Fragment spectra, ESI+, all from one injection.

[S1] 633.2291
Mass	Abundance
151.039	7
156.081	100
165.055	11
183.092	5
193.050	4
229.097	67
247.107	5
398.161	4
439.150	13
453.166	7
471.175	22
Mass differences fit C6H10O5 to 471.175. Ion formula probably C33H38NaO11+. Another ion of the same compound would help confirm this. RT 275 s.

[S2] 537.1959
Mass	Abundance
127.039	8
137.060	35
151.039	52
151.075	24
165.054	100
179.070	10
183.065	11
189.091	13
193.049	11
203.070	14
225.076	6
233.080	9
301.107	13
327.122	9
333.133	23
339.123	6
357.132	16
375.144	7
Mass differences fit C6H12O6 to 357.132. Fragments: 165.054 C9H9O3+, 151.039 C8H7O3+, 137.060 C8H9O2+. Ion formula probably C26H33O12+. Confidence 0.80. RT 275 s.

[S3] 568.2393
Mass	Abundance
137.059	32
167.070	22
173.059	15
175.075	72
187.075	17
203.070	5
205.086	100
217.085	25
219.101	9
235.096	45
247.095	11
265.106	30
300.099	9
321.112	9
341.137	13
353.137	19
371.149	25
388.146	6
[M+NH4]+ of C27H34O12; a weak lead is Isoeucommin A, COc1cc(C2OCC3C(c4cc(OC)c(O)c(OC)c4)OCC23)ccc1OC1OC(CO)C(O)C(O)C1O or something close to it. Confidence 0.52. RT 276 s.
Candidates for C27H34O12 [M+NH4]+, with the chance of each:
  26% Isoeucommin A, COc1cc(C2OCC3C(c4cc(OC)c(O)c(OC)c4)OCC23)ccc1OC1OC(CO)C(O)C(O)C1O
  11% Eucommin A, COc1cc(C2OCC3C(c4cc(OC)c(OC5OC(CO)C(O)C(O)C5O)c(OC)c4)OCC23)ccc1O
  63% none of these

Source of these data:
Organism or sample type: Fraxinus pennsylvanica
MS platform: Orbitrap Fusion
Study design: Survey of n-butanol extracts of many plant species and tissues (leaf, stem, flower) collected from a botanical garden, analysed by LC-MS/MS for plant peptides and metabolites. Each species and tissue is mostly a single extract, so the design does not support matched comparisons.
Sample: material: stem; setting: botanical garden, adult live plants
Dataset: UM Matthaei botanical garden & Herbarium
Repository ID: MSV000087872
